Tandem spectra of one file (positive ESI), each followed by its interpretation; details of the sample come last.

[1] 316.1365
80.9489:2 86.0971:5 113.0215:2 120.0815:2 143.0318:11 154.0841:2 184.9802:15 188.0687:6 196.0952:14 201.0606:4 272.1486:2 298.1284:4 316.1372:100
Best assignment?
Likely formula C12H23NO7 ([M+Na]+, ion C12H23NNaO7+). Likely class: Carboxylic acids and derivatives. A better scan would help confirm this. Retention time: 0.5 min.
Chance of each structure for C12H23NO7 [M+Na]+: CC(C)CC(NC(C=O)C(O)C(O)C(O)CO)C(=O)O (0.08); CCC(C)C(NC(C=O)C(O)C(O)C(O)CO)C(=O)O (in silico) (0.07); none of these (0.85)
Peaks: 316.1372 C12H23NNaO7+ (precursor); 298.1284 C12H21NNaO6+; 272.1486 C11H23NNaO5+; 196.0952 C8H15NNaO3+; 154.0841 C6H13NNaO2+; 143.0318 C4H8NaO4+; 120.0815 C8H10N+; 113.0215 C3H6NaO3+; 86.0971 C5H12N+

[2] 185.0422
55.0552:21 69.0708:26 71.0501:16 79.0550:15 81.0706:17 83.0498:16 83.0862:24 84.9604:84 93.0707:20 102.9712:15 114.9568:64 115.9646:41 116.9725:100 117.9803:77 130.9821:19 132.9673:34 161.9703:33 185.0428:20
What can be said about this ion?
Best ion formula, uncertain: C6H10NaO5+. May be an in-source fragment. Some main peaks are unassigned, so the spectrum may be mixed. Retention time: 0.5 min.

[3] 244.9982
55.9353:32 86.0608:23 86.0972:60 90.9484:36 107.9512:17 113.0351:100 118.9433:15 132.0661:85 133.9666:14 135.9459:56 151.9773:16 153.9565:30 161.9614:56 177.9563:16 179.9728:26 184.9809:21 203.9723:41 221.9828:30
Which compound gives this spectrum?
Reads as inorganic or metal-containing ion. Retention time: 0.5 min.

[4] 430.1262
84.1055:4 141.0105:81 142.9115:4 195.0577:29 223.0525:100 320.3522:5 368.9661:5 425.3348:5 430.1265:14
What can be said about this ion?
Formula candidates: C18H25NO9P+ 0.21. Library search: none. Retention time: 0.6 min.

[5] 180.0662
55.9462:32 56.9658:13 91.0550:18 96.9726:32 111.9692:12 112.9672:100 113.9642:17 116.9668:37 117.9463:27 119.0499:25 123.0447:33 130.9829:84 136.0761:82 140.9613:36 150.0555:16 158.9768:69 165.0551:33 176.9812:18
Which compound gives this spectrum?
Best ion formula, uncertain: C9H10NO3+. A better scan would help confirm this. Some main peaks are unassigned, so the spectrum may be mixed. Retention time: 0.8 min.

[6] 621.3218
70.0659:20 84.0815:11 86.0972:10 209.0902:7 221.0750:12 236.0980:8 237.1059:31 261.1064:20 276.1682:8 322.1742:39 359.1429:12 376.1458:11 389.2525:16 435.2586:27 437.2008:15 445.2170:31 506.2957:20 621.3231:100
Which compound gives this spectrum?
Likely formula C27H46N6O9 ([M+Na]+, ion C27H46N6NaO9+). Likely class: Polypeptides. Retention time: 2.3 min.
Peaks: 621.3231 C27H46N6NaO9+ (precursor); 445.2170 C18H34N2NaO9+; 376.1458 C11H23N5NaO8+; 276.1682 C10H22N5O4+; 221.0750 C5H14N2NaO6+; 86.0972 C5H12N+; 84.0815 C5H10N+; 70.0659 C4H8N+

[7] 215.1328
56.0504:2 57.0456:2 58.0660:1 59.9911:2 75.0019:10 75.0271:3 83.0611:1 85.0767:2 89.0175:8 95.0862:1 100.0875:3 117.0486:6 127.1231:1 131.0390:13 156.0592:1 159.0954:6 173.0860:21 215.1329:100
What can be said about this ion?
Losses from the precursor: C3H6 to 173.0860. By mass alone: 100.0875 C4H10N3+, 85.0767 C4H9N2+, 58.0660 C3H8N+, 57.0456 C2H5N2+, 56.0504 C3H6N+. Formula candidates: C9H19N4S+ 0.09. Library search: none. Retention time: 2.4 min.

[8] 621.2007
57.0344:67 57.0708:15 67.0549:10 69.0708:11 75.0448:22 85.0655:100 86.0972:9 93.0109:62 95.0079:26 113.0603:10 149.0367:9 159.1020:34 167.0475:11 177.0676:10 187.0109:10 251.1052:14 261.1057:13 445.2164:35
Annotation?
Best ion formula, uncertain: C31H33N4O8S+. Retention time: 2.5 min.
Peaks: 445.2164 C27H29N2O4+; 261.1057 C5H17N4O8+; 251.1052 C12H15N2O4+; 187.0109 C4H3N4O5+; 177.0676 C9H9N2O2+; 159.1020 C8H15O3+; 113.0603 C6H9O2+; 86.0972 C5H12N+; 85.0655 C5H9O+; 75.0448 C3H7O2+; 69.0708 C5H9+; 67.0549 C5H7+; 57.0708 C4H9+; 57.0344 C3H5O+

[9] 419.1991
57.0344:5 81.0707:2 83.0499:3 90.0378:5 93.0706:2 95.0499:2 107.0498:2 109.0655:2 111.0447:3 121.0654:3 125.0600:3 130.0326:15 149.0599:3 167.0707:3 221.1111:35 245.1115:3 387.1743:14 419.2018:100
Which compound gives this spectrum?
Losses from the precursor: CH4O to 387.1743. By mass alone: 121.0654 C8H9O+, 111.0447 C6H7O2+, 107.0498 C7H7O+, 95.0499 C6H7O+, 93.0706 C7H9+, 83.0499 C5H7O+, 81.0707 C6H9+, 57.0344 C3H5O+. Formula candidates: C22H31N2O4S+ 0.29. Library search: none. Retention time: 2.5 min.

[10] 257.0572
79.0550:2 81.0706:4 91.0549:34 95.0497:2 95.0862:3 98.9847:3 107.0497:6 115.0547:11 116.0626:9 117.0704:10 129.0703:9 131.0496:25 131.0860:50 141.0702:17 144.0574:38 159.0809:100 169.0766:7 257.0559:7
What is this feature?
Best ion formula, uncertain: C11H14O5P+. Retention time: 2.6 min.
Peaks: 257.0559 C11H14O5P+ (precursor); 159.0809 C11H11O+; 144.0574 C10H8O+•; 141.0702 C11H9+; 131.0860 C10H11+; 131.0496 C9H7O+; 129.0703 C10H9+; 117.0704 C9H9+; 115.0547 C9H7+; 107.0497 C7H7O+; 91.0549 C7H7+

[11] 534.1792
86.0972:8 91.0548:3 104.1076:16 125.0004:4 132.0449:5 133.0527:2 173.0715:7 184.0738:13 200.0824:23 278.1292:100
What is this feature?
By mass alone: 104.1076 C5H14NO+, 86.0972 C5H12N+. Formula: undetermined. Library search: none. Retention time: 2.6 min.

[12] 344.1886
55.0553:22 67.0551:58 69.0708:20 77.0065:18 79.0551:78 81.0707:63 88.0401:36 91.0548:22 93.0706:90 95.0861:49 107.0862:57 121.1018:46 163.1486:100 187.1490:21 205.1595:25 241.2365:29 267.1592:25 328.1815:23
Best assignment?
Likely formula C17H29NO4S ([M+H]+, ion C17H30NO4S+). Retention time: 2.7 min.
Peaks: 205.1595 C14H21O+; 187.1490 C14H19+; 163.1486 C12H19+; 121.1018 C9H13+; 107.0862 C8H11+; 95.0861 C7H11+; 93.0706 C7H9+; 91.0548 C7H7+; 88.0401 C3H6NO2+; 81.0707 C6H9+; 79.0551 C6H7+; 77.0065 C2H5OS+; 69.0708 C5H9+; 67.0551 C5H7+; 55.0553 C4H7+

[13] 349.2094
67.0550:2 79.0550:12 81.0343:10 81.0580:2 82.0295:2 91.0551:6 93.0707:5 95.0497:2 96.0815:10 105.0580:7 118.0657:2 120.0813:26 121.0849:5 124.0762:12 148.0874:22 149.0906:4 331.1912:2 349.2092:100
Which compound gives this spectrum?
By mass alone: 148.0874 C8H10N3+, 124.0762 C7H10NO+, 120.0813 C8H10N+, 118.0657 C8H8N+, 96.0815 C6H10N+, 95.0497 C6H7O+, 93.0707 C7H9+, 91.0551 C7H7+, 82.0295 C4H4NO+, 81.0343 C5H5O+, 79.0550 C6H7+, 67.0550 C5H7+. Formula: undetermined. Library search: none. Retention time: 2.7 min.

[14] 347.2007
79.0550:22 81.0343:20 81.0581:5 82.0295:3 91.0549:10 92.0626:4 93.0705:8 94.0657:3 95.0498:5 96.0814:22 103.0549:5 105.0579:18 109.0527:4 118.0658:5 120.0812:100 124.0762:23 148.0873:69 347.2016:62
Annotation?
By mass alone: 148.0873 C8H10N3+, 120.0812 C8H10N+, 118.0658 C8H8N+, 96.0814 C6H10N+, 93.0705 C7H9+, 91.0549 C7H7+, 81.0343 C5H5O+, 79.0550 C6H7+. Formula: undetermined. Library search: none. Retention time: 2.7 min.

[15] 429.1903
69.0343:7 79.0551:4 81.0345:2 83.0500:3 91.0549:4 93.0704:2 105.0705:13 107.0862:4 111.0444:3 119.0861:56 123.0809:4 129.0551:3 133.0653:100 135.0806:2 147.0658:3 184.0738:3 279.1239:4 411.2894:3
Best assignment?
Best ion formula, uncertain: C24H29O7+. Retention time: 2.8 min.
Peaks: 279.1239 C15H19O5+; 133.0653 C9H9O+; 123.0809 C8H11O+; 119.0861 C9H11+; 105.0705 C8H9+; 91.0549 C7H7+; 69.0343 C4H5O+

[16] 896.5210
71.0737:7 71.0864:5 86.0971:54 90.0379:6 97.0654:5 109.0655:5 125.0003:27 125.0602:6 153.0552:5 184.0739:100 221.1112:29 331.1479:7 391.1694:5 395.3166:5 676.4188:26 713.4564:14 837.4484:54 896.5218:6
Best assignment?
By mass alone: 97.0654 C6H9O+, 86.0971 C5H12N+. Formula: undetermined. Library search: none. Retention time: 3.0 min.

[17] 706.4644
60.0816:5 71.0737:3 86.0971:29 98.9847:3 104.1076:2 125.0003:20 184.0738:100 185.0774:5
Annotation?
Ion formula C36H69NO10P+; adduct and structure open. Likely class: Glycerophospholipids. Retention time: 3.1 min.
Peaks: 184.0738 C5H15NO4P+; 125.0003 C2H6O4P+; 86.0971 C5H12N+; 60.0816 C3H10N+

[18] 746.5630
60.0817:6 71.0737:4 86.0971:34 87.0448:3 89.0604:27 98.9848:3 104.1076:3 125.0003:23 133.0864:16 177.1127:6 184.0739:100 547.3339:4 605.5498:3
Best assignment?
By mass alone: 89.0604 C4H9O2+, 86.0971 C5H12N+, 60.0817 C3H10N+. Formula: undetermined. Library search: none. Retention time: 3.1 min.

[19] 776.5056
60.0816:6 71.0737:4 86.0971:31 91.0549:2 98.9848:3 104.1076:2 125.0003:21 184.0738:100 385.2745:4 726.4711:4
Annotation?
Best ion formula, uncertain: C40H75NO11P+. Likely class: Glycerophospholipids. Retention time: 3.2 min.
Chance of each structure for C40H74NO11P [M+H]+: CCCCCCCCCCCCCC(=O)OCC(COP(=O)([O-])OCC[N+](C)(C)C)OC(=O)CC=CCC1C(O)CC(O)C1C=CC(O)CCCCC (0.07); CCCCCCCCCCCCCC(=O)OC(COC(=O)CC=CCC1C(O)CC(O)C1C=CC(O)CCCCC)COP(=O)([O-])OCC[N+](C)(C)C (0.05); none of these (0.88)
Peaks: 184.0738 C5H15NO4P+; 125.0003 C2H6O4P+; 86.0971 C5H12N+; 60.0816 C3H10N+

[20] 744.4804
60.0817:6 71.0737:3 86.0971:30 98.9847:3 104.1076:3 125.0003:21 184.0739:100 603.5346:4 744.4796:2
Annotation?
Probably PS 33:3, C39H70NO10P, as [M+H]+. Retention time: 3.2 min.
Peaks: 744.4796 C39H71NO10P+ (precursor); 184.0739 C5H15NO4P+; 125.0003 C2H6O4P+; 86.0971 C5H12N+; 60.0817 C3H10N+

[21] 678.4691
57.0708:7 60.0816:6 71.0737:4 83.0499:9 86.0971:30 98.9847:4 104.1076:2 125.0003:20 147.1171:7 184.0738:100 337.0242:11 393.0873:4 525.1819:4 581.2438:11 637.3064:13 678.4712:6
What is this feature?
Likely formula C35H68NO9P ([M+H]+, ion C35H69NO9P+). Likely class: Glycerophospholipids. Retention time: 3.3 min.
Peaks: 678.4712 C35H69NO9P+ (precursor); 184.0738 C5H15NO4P+; 147.1171 C11H15+; 125.0003 C2H6O4P+; 86.0971 C5H12N+; 83.0499 C5H7O+; 60.0816 C3H10N+; 57.0708 C4H9+

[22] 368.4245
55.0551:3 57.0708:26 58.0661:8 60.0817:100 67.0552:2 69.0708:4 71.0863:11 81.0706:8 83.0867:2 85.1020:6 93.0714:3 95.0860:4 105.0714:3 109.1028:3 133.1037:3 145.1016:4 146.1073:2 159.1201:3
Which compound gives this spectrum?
[M]+ of C25H54N; probably docosyl(trimethyl)azanium, CCCCCCCCCCCCCCCCCCCCCC[N+](C)(C)C or a near isomer. Likely class: Organonitrogen compounds. Retention time: 3.5 min.
Chance of each structure for C25H54N [M]+: docosyl(trimethyl)azanium, CCCCCCCCCCCCCCCCCCCCCC[N+](C)(C)C (0.75); none of these (0.25)
Peaks: 85.1020 C6H13+; 71.0863 C5H11+; 69.0708 C5H9+; 60.0817 C3H10N+; 58.0661 C3H8N+; 57.0708 C4H9+

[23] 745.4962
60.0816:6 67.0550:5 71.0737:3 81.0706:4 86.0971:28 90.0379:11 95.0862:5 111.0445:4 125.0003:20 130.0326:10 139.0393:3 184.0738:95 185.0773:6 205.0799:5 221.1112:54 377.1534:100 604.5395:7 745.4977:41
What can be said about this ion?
By mass alone: 95.0862 C7H11+, 86.0971 C5H12N+, 60.0816 C3H10N+. Formula: undetermined. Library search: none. Retention time: 3.5 min.

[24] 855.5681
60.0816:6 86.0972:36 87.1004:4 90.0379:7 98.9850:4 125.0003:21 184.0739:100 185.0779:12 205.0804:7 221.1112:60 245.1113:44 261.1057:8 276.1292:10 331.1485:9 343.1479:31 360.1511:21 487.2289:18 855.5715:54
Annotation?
Probably PC 42:10, C50H80NO8P, as [M+H]+. What was isolated is the M+1 isotope of that ion. Retention time: 3.7 min.

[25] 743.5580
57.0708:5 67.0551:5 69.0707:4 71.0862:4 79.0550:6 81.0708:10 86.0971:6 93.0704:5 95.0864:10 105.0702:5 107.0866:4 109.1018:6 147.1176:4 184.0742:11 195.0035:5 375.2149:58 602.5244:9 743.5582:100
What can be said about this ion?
By mass alone: 147.1176 C11H15+, 109.1018 C8H13+, 107.0866 C8H11+, 105.0702 C8H9+, 95.0864 C7H11+, 93.0704 C7H9+, 86.0971 C5H12N+, 81.0708 C6H9+, 79.0550 C6H7+, 71.0862 C5H11+, 69.0707 C5H9+, 67.0551 C5H7+, 57.0708 C4H9+. Formula: undetermined. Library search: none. Retention time: 4.7 min.

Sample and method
Organism: Mus musculus
Acquired on: Q Exactive Plus
Run details: extract: methanol-water then dichloromethane-methanol; health: influenza; material: plasma; method: C8 reverse phase, positive polarity, ddMS2, Q Exactive Plus; latitude and longitude as deposited: 35.19 N, 97.44 W; treatment: influenza A virus infection
Title: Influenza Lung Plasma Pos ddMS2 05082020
